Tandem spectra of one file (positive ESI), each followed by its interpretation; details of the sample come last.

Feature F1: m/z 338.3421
83.086 100 C6H11+
57.070 95 C4H9+
97.101 57 C7H13+
71.085 51 C5H11+
100.076 43 C5H10NO+
69.070 42 C5H9+
81.069 38 C6H9+
97.065 32 C6H9O+
55.055 29 C4H7+
128.106 29
338.344 25 C22H44NO+ (precursor)
43.054 24 C3H7+
95.085 23 C7H11+
135.117 23 C10H15+
85.100 21 C6H13+
114.090 19 C6H12NO+
86.060 18 C4H8NO+
107.084 18 C8H11+
109.100 18 C8H13+
321.311 16
111.115 15
149.132 15 C11H17+
137.131 13 C10H17+
93.069 13 C7H9+
170.153 13 C10H20NO+
142.124 12
72.081 12 C4H10N+
71.048 12 C4H7O+
111.078 12
125.131 11
303.303 10
191.177 10
125.095 9
163.147 8
123.116 8 C9H15+
43.017 8 C2H3O+
What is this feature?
Tentatively the lipid FA 22:1 amide (C22H43NO, [M+H]+). Confidence 0.57.

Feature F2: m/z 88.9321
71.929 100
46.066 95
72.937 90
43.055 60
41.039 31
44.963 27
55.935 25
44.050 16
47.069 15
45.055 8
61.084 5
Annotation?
Probably not a sample metabolite as such: iron adduct ion, FeHO2+. Confidence 0.97.

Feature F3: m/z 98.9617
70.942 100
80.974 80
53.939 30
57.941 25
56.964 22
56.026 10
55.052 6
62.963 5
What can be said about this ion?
Likely inorganic or metal-containing ion. Confidence 0.80.

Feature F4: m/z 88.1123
46.065 100 C2H8N+ (C3H6 lost)
43.055 54 C3H7+ (C2H7N lost)
41.039 37 C3H5+ (C2H9N lost)
44.050 12 C2H6N+ (C3H8 lost)
88.112 9 C5H14N+ (precursor)
60.081 6 C3H10N+ (C2H4 lost)
55.957 5
Annotation?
C5H14N+; most likely C5H13N as [M+H]+. No structure assigned. Class: Organonitrogen compounds. Confidence 0.89.
Structure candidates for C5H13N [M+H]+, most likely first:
  N-ethylpropan-1-amine, CCCNCC, p=0.16
  N,N-dimethylpropan-1-amine, CCCN(C)C, p=0.08
  N-ethylpropan-2-amine, CCNC(C)C, p=0.04
  methanidyl-methyl-propan-2-ylazanium, [CH2-][NH+](C)C(C)C, p=0.03
  none of these, p=0.69

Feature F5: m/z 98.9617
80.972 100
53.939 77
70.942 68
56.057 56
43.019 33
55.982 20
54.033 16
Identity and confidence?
Likely inorganic or metal-containing ion. Confidence 0.80.

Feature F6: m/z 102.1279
58.066 100 C3H8N+ (C3H8 lost)
46.065 57 C2H8N+ (C4H8 lost)
74.096 45 C4H12N+ (C2H4 lost)
102.128 35 C6H16N+ (precursor)
44.050 17 C2H6N+ (C4H10 lost)
72.081 14 C4H10N+ (C2H6 lost)
41.039 12 C3H5+ (C3H11N lost)
73.937 6
What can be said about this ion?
[M+H]+ of C6H15N, probably Triethylamine, CCN(CC)CC. Class: Organonitrogen compounds. Confidence 0.80.
Structure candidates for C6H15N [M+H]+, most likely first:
  Triethylamine, CCN(CC)CC, p=0.80
  none of these, p=0.20

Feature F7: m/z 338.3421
83.085 100 C6H11+
57.070 87 C4H9+
69.070 72 C5H9+
95.085 68 C7H11+
97.101 68 C7H13+
71.086 42 C5H11+
149.131 42
85.100 35 C6H13+
109.100 33 C8H13+
114.091 30 C6H12NO+
81.070 30 C6H9+
303.304 25 C22H39+ (H2O + NH3 lost)
111.117 25 C8H15+
43.055 23 C3H7+
128.106 22 C7H14NO+
139.110 22
100.075 22 C5H10NO+
121.102 21 C9H13+
97.064 18 C6H9O+
125.096 17 C8H13O+
163.147 17 C12H19+
85.065 17 C5H9O+
111.078 16
41.039 15 C3H5+
67.055 13 C5H7+
135.115 13
93.071 12
219.212 12
338.341 12 C22H44NO+ (precursor)
137.130 11
321.314 11 C22H41O+ (NH3 lost)
261.256 11
115.961 11
70.072 11
233.226 10
107.085 10 C8H11+
What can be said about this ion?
C22H44NO+; most likely C22H43NO as [M+H]+. No structure assigned. Confidence 0.90.

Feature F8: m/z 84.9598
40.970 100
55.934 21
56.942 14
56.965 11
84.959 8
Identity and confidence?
Likely inorganic or metal-containing ion. Confidence 0.80.

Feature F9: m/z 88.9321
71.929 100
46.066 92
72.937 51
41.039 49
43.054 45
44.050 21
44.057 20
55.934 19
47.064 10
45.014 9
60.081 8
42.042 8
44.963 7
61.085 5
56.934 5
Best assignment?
Probably not a sample metabolite as such: iron adduct ion, FeHO2+. Confidence 0.97.

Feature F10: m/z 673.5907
673.589 100 C45H78NaO2+ (precursor)
305.244 20 C18H34NaO2+
306.248 2
609.663 1
123.116 1 C9H15+
335.213 1
136.124 1
445.202 1
147.112 1
148.120 1
280.260 1
107.088 1
645.429 1
What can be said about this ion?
Tentatively the lipid CE 18:1 (C45H78O2, [M+Na]+). Confidence 0.58.

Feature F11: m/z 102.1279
58.065 100 C3H8N+ (C3H8 lost)
46.066 69 C2H8N+ (C4H8 lost)
74.096 47 C4H12N+ (C2H4 lost)
102.127 37 C6H16N+ (precursor)
72.081 12 C4H10N+ (C2H6 lost)
44.050 12 C2H6N+ (C4H10 lost)
41.039 9 C3H5+ (C3H11N lost)
73.937 5
72.937 5
59.074 4
57.070 4 C4H9+ (C2H7N lost)
Annotation?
[M+H]+ of C6H15N, probably Triethylamine, CCN(CC)CC. Class: Organonitrogen compounds. Confidence 0.80.
Structure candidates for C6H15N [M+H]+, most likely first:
  Triethylamine, CCN(CC)CC, p=0.80
  none of these, p=0.20

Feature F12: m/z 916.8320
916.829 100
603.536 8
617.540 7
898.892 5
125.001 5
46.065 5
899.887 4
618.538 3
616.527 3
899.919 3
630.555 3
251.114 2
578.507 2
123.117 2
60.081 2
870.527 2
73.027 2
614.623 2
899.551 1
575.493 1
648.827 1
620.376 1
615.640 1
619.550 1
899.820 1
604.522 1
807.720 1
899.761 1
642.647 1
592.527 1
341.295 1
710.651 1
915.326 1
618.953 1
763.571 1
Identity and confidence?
Ion formula probably C58H110NO6+.

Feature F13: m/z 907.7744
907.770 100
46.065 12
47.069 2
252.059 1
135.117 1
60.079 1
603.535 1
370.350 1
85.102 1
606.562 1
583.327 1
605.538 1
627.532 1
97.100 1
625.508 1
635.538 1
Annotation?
Ion formula probably C57H104NaO6+. This spectrum alone may not be enough to confirm it.

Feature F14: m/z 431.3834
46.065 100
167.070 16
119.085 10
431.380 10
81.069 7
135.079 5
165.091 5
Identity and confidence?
By mass alone: 167.070 C9H11O3+, 46.065 C2H8N+. Tentative formulas, best first: C24H51N2O4+ 0.11.

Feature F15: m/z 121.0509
121.050 100 C5H5N4+ (precursor)
94.040 65 C4H4N3+ (HCN lost)
67.029 15 C3H3N2+ (C2H2N2 lost)
52.019 5 C3H2N+ (C2H3N3 lost)
What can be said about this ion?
[M+H]+ of C5H4N4, probably Purine, c1ncc2nc[nH]c2n1. Confidence 0.86.
Structure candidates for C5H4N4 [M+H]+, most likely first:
  Purine, c1ncc2nc[nH]c2n1, p=0.86
  none of these, p=0.14

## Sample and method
Organism: Homo sapiens
MS platform: 6545 Q-TOF LC/MS
Sample: dose: 10 uL injection
Study: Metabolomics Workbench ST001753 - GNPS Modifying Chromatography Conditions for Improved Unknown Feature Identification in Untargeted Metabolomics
